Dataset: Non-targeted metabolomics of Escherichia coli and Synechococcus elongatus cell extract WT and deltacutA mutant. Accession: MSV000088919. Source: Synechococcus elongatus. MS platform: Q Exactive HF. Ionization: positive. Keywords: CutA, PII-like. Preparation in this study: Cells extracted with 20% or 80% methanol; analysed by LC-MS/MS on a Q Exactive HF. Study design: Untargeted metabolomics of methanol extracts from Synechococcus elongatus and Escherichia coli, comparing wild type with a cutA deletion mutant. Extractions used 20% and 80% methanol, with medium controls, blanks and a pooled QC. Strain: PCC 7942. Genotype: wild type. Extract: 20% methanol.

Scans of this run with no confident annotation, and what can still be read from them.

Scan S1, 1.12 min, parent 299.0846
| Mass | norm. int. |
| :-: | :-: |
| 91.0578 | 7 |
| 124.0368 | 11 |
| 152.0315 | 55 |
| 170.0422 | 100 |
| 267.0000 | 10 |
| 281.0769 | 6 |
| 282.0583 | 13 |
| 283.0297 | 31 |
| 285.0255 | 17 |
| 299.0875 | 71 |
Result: Losses from the precursor: NH3 to 282.0583, C5H7NO3 to 170.0422. Formula: undetermined. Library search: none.

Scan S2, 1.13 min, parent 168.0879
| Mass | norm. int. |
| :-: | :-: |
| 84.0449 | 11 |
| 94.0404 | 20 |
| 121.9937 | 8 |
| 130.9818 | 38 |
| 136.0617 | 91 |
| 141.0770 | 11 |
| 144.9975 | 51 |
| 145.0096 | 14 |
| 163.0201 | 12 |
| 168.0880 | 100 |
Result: C6H10N5O+; most likely C6H9N5O as [M+H]+. No structure assigned. This scan alone may not settle the call.
Peak formulas, by exact mass: 84.0449 C4H6NO+ loss of C2H4N4; 94.0404 C4H4N3+ loss of C2H6N2O; 136.0617 C5H6N5+ loss of CH4O; 141.0770 C5H9N4O+ loss of HCN; 168.0880 C6H10N5O+ (precursor)
Ranked candidates for C6H9N5O [M+H]+: 6-methoxy-5,7-dihydro-4H-purin-2-amine, COC1=NC(N)=NC2N=CNC12 (21%); 4-methoxy-8-methylidene-1H-1,3,5,7-tetrazocin-2-amine, C=C1N=CN=C(OC)N=C(N)N1 (7%); 6-methoxy-1,4-dihydropyrrolo[2,3-d]imidazole-2,5-diamine, COc1c(N)[nH]c2nc(N)[nH]c12 (3%); other (69%)

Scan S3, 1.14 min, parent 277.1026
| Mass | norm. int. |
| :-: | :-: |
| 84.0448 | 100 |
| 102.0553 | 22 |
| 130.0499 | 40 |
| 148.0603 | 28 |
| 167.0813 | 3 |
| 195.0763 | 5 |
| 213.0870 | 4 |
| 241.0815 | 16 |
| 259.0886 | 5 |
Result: Tentatively Glu-glu, NC(CCC(=O)O)C(=O)NC(CCC(=O)O)C(=O)O or a related isomer (C10H16N2O7, [M+H]+).
Peak formulas, by exact mass: 84.0448 C4H6NO+; 102.0553 C4H8NO2+; 130.0499 C5H8NO3+; 148.0603 C5H10NO4+; 195.0763 C9H11N2O3+ loss of CH6O4; 213.0870 C9H13N2O4+ loss of CH2O2 + H2O; 241.0815 C10H13N2O5+ loss of 2 H2O
Ranked candidates for C10H16N2O7 [M+H]+: Glu-glu, NC(CCC(=O)O)C(=O)NC(CCC(=O)O)C(=O)O (70%); .gamma.-Glutamyl-L-glutamic Acid, NC(CCC(=O)NC(CCC(=O)O)C(=O)O)C(=O)O (7%); other (23%)
